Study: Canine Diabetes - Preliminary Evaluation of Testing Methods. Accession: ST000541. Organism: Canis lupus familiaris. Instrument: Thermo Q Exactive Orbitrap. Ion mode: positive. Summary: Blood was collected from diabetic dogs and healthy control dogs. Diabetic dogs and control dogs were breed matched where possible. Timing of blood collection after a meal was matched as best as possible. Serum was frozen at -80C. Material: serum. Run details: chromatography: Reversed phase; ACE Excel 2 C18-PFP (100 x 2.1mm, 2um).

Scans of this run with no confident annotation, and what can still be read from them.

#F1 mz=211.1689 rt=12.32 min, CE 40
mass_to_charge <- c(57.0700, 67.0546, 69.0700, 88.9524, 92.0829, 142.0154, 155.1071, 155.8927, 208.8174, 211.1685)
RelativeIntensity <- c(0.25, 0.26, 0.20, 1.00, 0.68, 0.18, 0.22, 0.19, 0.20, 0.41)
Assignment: Ion formula probably C13H23O2+. Much of the strong signal is not assigned to this ion.

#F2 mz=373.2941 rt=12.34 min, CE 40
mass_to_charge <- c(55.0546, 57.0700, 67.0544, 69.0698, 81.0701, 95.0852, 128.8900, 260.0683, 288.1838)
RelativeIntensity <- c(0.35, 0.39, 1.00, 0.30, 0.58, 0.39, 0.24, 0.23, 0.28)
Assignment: Ion formula probably C21H41O5+.
Peak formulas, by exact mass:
  95.0852 = C7H11+
  81.0701 = C6H9+
  69.0698 = C5H9+
  67.0544 = C5H7+
  57.0700 = C4H9+
  55.0546 = C4H7+

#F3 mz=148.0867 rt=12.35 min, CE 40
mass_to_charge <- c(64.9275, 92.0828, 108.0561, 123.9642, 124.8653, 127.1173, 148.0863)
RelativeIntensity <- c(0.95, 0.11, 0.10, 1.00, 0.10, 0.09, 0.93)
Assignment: Reads as inorganic or metal-containing ion. A better scan would help confirm this.

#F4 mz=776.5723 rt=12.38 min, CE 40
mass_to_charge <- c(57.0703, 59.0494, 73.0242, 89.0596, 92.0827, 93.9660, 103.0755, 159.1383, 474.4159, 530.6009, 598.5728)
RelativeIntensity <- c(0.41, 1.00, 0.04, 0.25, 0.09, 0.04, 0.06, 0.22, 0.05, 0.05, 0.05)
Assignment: C38H82NO14+; most likely C38H78O14 as [M+NH4]+. No structure assigned. A better scan would help confirm this.
Peak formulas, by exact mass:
  159.1383 = C9H19O2+
  103.0755 = C5H11O2+
  89.0596 = C4H9O2+
  59.0494 = C3H7O+
  57.0703 = C4H9+

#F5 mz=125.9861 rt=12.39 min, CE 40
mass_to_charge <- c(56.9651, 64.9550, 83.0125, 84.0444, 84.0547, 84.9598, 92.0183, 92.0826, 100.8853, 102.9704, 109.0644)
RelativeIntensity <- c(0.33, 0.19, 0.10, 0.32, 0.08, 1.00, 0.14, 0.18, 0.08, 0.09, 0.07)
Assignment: Reads as inorganic or metal-containing ion.

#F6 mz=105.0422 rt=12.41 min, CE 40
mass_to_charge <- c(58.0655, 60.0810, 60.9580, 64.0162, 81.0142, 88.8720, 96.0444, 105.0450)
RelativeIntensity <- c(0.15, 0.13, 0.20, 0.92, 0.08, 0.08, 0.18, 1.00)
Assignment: Unassigned.

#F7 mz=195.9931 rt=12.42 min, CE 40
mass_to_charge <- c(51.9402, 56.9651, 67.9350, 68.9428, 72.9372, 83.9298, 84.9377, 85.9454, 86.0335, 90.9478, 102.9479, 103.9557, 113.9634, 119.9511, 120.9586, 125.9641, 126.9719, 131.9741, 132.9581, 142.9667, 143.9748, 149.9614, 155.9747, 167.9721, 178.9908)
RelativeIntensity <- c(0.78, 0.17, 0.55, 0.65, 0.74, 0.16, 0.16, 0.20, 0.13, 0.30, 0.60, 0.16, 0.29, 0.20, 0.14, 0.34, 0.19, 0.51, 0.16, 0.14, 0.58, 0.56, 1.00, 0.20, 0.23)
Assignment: Reads as inorganic or metal-containing ion.

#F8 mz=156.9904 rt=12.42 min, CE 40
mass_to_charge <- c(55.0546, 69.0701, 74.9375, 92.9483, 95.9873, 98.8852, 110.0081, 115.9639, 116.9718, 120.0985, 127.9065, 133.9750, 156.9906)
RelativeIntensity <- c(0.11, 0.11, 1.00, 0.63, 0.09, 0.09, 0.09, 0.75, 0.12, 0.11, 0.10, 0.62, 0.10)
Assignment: Reads as inorganic or metal-containing ion.

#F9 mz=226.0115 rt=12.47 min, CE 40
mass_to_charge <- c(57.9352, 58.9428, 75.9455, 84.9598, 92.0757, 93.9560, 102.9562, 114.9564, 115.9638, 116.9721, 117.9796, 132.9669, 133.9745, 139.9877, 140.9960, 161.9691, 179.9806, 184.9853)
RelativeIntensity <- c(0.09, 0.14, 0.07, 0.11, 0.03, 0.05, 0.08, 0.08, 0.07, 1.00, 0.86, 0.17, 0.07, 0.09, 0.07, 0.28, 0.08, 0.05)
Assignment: Reads as inorganic or metal-containing ion.

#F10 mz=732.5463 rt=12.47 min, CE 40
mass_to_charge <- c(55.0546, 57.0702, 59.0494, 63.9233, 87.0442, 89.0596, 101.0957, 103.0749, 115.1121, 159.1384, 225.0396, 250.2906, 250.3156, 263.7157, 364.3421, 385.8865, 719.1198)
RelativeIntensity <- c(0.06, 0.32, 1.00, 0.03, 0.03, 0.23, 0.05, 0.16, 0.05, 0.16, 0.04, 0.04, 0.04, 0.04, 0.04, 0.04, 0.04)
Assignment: C36H78NO13+; most likely C36H74O13 as [M+NH4]+. No structure assigned. Class: Organooxygen compounds.
Peak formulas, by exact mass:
  225.0396 = C10H9O6+
  159.1384 = C9H19O2+
  115.1121 = C7H15O+
  103.0749 = C5H11O2+
  101.0957 = C6H13O+
  89.0596 = C4H9O2+
  59.0494 = C3H7O+
  57.0702 = C4H9+
  55.0546 = C4H7+

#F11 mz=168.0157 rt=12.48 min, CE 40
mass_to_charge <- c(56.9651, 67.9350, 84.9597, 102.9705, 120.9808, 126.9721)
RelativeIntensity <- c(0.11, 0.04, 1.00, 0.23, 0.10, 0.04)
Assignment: Reads as inorganic or metal-containing ion.

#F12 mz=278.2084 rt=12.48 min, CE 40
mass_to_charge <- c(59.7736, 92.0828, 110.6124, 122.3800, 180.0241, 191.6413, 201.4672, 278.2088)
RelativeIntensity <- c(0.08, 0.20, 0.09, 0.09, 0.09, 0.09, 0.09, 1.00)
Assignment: Ion formula C15H29NNaO2+; adduct and structure open. Another ion of the same compound would help confirm this.

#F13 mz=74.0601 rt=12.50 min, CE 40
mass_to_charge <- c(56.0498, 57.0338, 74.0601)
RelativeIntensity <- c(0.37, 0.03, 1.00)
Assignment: Tentatively Aminoacetone, CC(=O)CN (C3H7NO, [M+H]+).
Possible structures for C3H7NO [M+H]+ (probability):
  Aminoacetone, CC(=O)CN: 52%
  not listed: 48%
Peak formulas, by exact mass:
  74.0601 = precursor
  57.0338 = C3H5O+ (loss of NH3)
  56.0498 = C3H6N+ (loss of H2O)

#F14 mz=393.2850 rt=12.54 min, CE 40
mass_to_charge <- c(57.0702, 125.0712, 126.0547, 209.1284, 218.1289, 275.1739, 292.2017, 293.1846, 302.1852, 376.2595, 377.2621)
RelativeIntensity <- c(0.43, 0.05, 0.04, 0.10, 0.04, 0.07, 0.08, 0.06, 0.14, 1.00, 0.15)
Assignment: Tentatively CC(C)(C)C(=O)Nc1cc(NC(=O)C(C)(C)C)cc(NC(=O)C(C)(C)C)c1 (C21H33N3O3, [M+NH4]+). Class: Benzene and substituted derivatives.
Possible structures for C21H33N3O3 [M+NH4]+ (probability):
  CC(C)(C)C(=O)Nc1cc(NC(=O)C(C)(C)C)cc(NC(=O)C(C)(C)C)c1: 64%
  N-[3,5-bis(2-methylbutanoylamino)phenyl]-2-methylbutanamide, CCC(C)C(=O)Nc1cc(NC(=O)C(C)CC)cc(NC(=O)C(C)CC)c1: 5%
  not listed: 31%
Peak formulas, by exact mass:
  376.2595 = C21H34N3O3+ (loss of NH3)
  292.2017 = C16H26N3O2+
  218.1289 = C12H16N3O+
  209.1284 = C11H17N2O2+
  125.0712 = C6H9N2O+
  57.0702 = C4H9+

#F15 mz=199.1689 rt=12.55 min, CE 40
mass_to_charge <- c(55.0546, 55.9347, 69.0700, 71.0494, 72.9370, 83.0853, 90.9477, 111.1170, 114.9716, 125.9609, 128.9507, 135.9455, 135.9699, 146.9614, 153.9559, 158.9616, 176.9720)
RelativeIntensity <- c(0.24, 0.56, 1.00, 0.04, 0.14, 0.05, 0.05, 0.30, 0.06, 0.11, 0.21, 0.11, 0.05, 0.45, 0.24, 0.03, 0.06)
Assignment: Ion formula C12H23O2+; adduct and structure open. Much of the strong signal is not assigned to this ion.

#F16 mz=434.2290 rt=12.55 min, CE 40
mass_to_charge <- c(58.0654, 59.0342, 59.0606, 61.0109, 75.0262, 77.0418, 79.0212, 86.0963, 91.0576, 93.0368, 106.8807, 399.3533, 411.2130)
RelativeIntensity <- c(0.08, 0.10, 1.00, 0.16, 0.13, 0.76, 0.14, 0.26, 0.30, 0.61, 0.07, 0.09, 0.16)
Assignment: Tentative formulas, best first: C23H36N3OS2+, score 0.30.
